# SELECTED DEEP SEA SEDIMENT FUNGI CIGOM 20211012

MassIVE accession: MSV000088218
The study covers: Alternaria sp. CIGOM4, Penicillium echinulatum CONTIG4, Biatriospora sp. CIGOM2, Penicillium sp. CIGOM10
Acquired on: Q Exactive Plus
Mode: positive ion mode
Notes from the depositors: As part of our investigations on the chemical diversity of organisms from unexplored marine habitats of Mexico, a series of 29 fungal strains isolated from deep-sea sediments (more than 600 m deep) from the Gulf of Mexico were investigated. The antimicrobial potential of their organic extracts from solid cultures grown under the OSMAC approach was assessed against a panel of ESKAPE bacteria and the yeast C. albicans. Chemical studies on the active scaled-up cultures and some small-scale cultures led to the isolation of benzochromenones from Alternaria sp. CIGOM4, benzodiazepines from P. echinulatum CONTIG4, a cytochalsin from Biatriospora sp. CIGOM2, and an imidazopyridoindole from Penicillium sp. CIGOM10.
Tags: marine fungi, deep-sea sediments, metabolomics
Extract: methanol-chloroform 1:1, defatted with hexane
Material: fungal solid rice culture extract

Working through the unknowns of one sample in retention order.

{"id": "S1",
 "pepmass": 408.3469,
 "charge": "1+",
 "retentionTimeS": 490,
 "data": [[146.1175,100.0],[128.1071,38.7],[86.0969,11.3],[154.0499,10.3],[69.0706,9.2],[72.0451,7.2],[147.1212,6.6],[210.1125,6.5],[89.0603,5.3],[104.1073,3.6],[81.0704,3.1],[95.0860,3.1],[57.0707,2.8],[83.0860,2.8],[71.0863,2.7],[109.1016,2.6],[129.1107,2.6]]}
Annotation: Ion C25H46NO3+, likely [M+H]+ of C25H45NO3; structure open.
Possible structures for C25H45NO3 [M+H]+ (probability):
CCCCCC=CCC=CCCCCCCCC(=O)OCCCCCNC(C)=O (in silico) (11%)
not listed (89%)
Assigned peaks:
m/z 69.0706 C5H9+
m/z 72.0451 C3H6NO+
m/z 86.0969 C5H12N+
m/z 128.1071 C7H14NO+
m/z 146.1175 C7H16NO2+
m/z 154.0499 C7H8NO3+
m/z 210.1125 C11H16NO3+ (loss of C14H30)

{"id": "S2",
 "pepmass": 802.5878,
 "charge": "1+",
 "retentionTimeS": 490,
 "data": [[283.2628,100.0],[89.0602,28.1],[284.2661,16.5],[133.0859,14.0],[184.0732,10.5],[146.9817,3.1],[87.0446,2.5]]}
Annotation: Ion formula C40H84NO14+; adduct and structure open.

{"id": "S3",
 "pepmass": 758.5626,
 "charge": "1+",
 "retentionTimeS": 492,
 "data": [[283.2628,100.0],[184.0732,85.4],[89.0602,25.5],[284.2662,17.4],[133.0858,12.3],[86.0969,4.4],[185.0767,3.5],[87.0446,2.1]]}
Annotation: By mass alone: 133.0858 C6H13O3+, 89.0602 C4H9O2+. No formula scored well. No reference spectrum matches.

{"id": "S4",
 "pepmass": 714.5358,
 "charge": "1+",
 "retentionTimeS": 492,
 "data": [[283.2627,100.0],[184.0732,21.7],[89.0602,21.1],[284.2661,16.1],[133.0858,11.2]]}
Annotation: Ion formula C36H76NO12+; adduct and structure open.

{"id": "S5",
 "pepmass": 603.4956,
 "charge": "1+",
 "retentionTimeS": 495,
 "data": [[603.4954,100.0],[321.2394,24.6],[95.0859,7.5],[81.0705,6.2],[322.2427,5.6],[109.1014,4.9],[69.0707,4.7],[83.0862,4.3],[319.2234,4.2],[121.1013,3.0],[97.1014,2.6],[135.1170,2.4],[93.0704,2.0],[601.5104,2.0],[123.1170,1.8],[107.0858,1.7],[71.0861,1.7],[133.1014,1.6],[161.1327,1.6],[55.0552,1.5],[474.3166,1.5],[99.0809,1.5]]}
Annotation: Best ion formula, uncertain: C36H68NaO5+.

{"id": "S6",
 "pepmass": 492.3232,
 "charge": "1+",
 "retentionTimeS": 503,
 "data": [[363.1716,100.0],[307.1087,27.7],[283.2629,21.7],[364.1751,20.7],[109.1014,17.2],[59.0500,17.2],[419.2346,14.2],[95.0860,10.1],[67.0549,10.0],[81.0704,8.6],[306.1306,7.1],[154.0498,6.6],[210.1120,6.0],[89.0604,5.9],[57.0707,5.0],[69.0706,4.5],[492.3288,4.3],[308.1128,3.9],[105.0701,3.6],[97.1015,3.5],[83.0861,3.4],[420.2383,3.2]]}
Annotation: Ion formula C28H47NO4P+; adduct and structure open. This scan alone may not settle the call.

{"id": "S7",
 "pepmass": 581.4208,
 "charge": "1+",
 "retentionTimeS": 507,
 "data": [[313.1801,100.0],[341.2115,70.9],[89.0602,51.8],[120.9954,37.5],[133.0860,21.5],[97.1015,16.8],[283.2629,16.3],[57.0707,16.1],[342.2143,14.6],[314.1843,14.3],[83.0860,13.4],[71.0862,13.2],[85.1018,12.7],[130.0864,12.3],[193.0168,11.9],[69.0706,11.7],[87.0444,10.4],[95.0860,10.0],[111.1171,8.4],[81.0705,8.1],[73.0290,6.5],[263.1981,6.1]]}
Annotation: Ion C32H62NaO5S+, likely [M+Na]+ of C32H62O5S; structure open. Likely class: Carboxylic acids and derivatives. This ion alone may not settle the call.
Assigned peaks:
m/z 57.0707 C4H9+
m/z 69.0706 C5H9+
m/z 71.0862 C5H11+
m/z 73.0290 C3H5O2+
m/z 81.0705 C6H9+
m/z 83.0860 C6H11+
m/z 85.1018 C6H13+
m/z 87.0444 C4H7O2+
m/z 95.0860 C7H11+
m/z 97.1015 C7H13+
m/z 111.1171 C8H15+
m/z 120.9954 C3H5O3S+
m/z 193.0168 C6H9O5S+
m/z 263.1981 C15H28NaO2+
m/z 283.2629 C18H35O2+

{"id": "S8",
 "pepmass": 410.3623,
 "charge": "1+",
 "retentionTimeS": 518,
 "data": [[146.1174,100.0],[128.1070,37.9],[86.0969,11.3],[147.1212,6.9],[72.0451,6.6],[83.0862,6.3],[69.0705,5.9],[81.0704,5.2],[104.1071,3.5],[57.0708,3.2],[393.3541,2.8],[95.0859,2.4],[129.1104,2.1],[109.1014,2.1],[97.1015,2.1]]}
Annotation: Ion C25H48NO3+, likely [M+H]+ of C25H47NO3; structure open.
Assigned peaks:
m/z 69.0705 C5H9+
m/z 72.0451 C3H6NO+
m/z 81.0704 C6H9+
m/z 83.0862 C6H11+
m/z 86.0969 C5H12N+
m/z 128.1070 C7H14NO+
m/z 146.1174 C7H16NO2+

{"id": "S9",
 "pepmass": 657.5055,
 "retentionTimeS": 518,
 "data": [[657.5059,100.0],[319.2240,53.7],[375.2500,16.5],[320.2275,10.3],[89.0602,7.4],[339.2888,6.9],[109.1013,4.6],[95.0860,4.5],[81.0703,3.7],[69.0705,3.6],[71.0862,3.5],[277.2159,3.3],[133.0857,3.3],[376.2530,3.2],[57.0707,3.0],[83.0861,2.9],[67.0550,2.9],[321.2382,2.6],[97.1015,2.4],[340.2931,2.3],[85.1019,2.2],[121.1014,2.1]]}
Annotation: Ion formula C39H70NaO6+; adduct and structure open.

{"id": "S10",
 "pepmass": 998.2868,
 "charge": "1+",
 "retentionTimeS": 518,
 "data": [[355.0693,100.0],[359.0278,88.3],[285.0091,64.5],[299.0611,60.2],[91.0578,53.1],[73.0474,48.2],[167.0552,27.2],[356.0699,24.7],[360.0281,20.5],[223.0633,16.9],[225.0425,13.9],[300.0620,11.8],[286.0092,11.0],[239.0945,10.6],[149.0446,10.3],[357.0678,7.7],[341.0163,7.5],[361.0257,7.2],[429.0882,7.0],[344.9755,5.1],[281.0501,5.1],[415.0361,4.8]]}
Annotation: Reads as siloxane background ion.

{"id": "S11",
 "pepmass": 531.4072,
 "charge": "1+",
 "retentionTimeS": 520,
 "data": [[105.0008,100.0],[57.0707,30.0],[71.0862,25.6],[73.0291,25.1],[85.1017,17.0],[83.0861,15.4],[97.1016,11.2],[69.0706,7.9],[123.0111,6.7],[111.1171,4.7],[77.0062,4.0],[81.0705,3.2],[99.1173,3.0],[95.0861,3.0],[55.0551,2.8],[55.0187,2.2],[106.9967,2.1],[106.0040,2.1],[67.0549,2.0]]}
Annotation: [M+H]+ of C30H58O5S; probably CCCCCCCCCCCCOC(=O)CCSCCC(=O)OCCCCCCC(O)CCCCC or a near isomer.
Possible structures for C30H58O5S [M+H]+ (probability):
Didodecyl 3,3'-sulphinylbispropionate, CCCCCCCCCCCCOC(=O)CC[S+]([O-])CCC(=O)OCCCCCCCCCCCC (30%)
CCCCCCCCCCCCOC(=O)CCSCCC(=O)OCCCCCCC(O)CCCCC (5%)
CCCCCCCCCCCCOC(=O)CCSCC(O)C(=O)OCCCCCCCCCCCC (4%)
CC(C)CCCCCCCCCOC(=O)CC[S+]([O-])CCC(=O)OCCCCCCCCCC(C)C (in silico) (3%)
CCCCCCCCCCCCOC(=O)CCSCCC(=O)OCCCCCCCCCCCCO (in silico) (3%)
not listed (55%)
Assigned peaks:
m/z 57.0707 C4H9+
m/z 69.0706 C5H9+
m/z 71.0862 C5H11+
m/z 73.0291 C3H5O2+
m/z 77.0062 C2H5OS+
m/z 83.0861 C6H11+
m/z 85.1017 C6H13+
m/z 97.1016 C7H13+
m/z 105.0008 C3H5O2S+
m/z 111.1171 C8H15+
m/z 123.0111 C3H7O3S+

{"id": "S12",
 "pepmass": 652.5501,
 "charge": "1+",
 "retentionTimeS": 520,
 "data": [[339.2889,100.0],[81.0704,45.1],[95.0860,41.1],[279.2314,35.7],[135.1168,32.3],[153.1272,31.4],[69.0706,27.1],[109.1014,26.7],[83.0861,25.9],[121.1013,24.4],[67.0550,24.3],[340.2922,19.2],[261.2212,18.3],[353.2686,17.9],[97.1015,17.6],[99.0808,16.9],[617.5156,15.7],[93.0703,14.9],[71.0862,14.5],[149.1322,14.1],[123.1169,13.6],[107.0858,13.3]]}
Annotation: Ion formula C39H74NO6+; adduct and structure open.
Assigned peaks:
m/z 67.0550 C5H7+
m/z 69.0706 C5H9+
m/z 71.0862 C5H11+
m/z 81.0704 C6H9+
m/z 83.0861 C6H11+
m/z 93.0703 C7H9+
m/z 95.0860 C7H11+
m/z 97.1015 C7H13+
m/z 99.0808 C6H11O+
m/z 107.0858 C8H11+
m/z 109.1014 C8H13+
m/z 121.1013 C9H13+
m/z 123.1169 C9H15+
m/z 135.1168 C10H15+
m/z 149.1322 C11H17+
m/z 153.1272 C10H17O+
m/z 261.2212 C18H29O+
m/z 353.2686 C21H37O4+
m/z 617.5156 C39H69O5+ (loss of H2O + NH3)

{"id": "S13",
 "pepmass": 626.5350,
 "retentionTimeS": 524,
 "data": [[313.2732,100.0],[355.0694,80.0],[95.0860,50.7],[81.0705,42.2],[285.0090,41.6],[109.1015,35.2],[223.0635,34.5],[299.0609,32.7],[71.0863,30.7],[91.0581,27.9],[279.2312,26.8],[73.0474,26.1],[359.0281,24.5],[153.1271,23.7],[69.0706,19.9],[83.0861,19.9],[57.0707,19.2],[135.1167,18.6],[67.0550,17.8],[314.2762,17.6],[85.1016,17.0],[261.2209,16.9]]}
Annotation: Ion formula C37H72NO6+; adduct and structure open. This scan alone may not settle the call.

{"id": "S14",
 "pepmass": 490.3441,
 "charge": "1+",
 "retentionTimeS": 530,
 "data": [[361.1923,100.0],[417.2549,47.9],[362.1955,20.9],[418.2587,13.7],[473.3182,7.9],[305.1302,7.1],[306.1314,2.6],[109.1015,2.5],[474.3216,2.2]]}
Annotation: Best ion formula, uncertain: C29H49NO3P+.

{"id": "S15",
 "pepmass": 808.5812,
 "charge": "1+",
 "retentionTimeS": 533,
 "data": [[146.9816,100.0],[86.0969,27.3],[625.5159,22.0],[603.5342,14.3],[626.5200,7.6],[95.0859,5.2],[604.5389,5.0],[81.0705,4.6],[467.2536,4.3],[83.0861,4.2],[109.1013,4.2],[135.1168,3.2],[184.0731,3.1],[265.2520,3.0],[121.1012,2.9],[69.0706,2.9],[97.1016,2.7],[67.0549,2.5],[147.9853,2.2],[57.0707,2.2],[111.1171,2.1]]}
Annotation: Ion C44H84NNaO8P+, likely [M+Na]+ of C44H84NO8P; structure open. Likely class: Glycerophospholipids.
Assigned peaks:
m/z 81.0705 C6H9+
m/z 83.0861 C6H11+
m/z 86.0969 C5H12N+
m/z 95.0859 C7H11+
m/z 109.1013 C8H13+
m/z 146.9816 C2H5NaO4P+
m/z 467.2536 C23H41NaO6P+
m/z 603.5342 C37H72NaO4+

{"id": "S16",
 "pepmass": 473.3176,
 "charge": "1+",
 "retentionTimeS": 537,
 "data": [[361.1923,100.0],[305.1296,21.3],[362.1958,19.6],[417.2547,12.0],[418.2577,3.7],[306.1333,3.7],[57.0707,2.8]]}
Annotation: Ion C29H46O3P+, likely [M+H]+ of C29H45O3P; structure open.

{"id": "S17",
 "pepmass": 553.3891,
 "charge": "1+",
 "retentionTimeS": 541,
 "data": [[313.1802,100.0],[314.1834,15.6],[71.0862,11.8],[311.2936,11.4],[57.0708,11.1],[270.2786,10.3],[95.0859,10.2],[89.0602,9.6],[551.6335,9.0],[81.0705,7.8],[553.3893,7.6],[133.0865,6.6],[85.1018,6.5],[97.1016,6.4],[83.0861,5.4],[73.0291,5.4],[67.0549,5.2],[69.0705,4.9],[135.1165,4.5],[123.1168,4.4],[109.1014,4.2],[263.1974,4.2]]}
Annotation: Best ion formula, uncertain: C30H58NaO5S+. This ion alone may not settle the call.

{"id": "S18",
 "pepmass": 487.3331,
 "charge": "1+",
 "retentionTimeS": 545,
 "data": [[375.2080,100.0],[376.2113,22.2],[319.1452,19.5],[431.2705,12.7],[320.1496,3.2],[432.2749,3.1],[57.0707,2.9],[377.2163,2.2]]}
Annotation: Ion C30H48O3P+, likely [M+H]+ of C30H47O3P; structure open.

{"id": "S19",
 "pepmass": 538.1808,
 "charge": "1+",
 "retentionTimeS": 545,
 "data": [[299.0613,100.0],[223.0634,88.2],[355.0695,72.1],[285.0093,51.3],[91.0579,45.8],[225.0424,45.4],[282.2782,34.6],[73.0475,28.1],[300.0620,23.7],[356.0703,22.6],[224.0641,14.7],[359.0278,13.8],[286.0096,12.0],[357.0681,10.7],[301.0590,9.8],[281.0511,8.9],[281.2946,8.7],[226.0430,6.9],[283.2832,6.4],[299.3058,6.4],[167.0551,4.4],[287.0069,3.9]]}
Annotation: Reads as siloxane background ion.

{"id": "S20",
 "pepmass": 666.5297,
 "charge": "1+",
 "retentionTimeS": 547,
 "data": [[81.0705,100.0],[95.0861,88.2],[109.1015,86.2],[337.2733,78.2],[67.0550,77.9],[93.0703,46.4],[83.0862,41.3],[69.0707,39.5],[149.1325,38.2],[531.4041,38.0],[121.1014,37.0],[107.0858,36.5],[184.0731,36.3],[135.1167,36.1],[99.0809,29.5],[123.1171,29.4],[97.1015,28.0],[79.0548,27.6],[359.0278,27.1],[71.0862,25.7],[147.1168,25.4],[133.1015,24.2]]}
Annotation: Ranked ion formulas (unconfirmed): C39H72NO7+ (score 0.74, explains 70%). Top candidate: [M+H]+ of C39H71NO7. Assuming C39H72NO7+: peaks explained: 149.1325 C11H17+, 147.1168 C11H15+, 135.1167 C10H15+, 133.1015 C10H13+, 123.1171 C9H15+, 121.1014 C9H13+, 109.1015 C8H13+, 107.0858 C8H11+, 99.0809 C6H11O+, 97.1015 C7H13+, 95.0861 C7H11+, 93.0703 C7H9+, 83.0862 C6H11+, 81.0705 C6H9+, 79.0548 C6H7+, 71.0862 C5H11+, 69.0707 C5H9+, 67.0550 C5H7+. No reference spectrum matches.

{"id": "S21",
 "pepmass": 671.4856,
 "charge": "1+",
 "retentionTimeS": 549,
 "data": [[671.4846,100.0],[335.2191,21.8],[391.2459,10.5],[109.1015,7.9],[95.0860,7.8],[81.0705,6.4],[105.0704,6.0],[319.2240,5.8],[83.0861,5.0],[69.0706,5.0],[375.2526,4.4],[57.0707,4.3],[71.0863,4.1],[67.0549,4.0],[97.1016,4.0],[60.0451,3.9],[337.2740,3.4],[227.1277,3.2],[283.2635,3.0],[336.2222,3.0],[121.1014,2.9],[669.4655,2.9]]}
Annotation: Best ion formula, uncertain: C39H68NaO7+.
Assigned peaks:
m/z 57.0707 C4H9+
m/z 67.0549 C5H7+
m/z 69.0706 C5H9+
m/z 71.0863 C5H11+
m/z 81.0705 C6H9+
m/z 83.0861 C6H11+
m/z 95.0860 C7H11+
m/z 97.1016 C7H13+
m/z 105.0704 C8H9+
m/z 109.1015 C8H13+
m/z 121.1014 C9H13+
m/z 227.1277 C12H19O4+
m/z 283.2635 C18H35O2+
m/z 335.2191 C18H32NaO4+
m/z 337.2740 C21H37O3+
m/z 391.2459 C21H36NaO5+
m/z 671.4846 precursor

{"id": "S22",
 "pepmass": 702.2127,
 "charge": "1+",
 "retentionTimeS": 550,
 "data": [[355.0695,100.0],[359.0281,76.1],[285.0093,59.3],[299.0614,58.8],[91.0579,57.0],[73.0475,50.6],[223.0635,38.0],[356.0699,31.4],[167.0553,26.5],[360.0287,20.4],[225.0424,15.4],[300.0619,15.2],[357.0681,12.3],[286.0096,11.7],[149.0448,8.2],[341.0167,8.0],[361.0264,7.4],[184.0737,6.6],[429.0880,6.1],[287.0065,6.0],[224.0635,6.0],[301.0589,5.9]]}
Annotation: Reads as siloxane background ion.
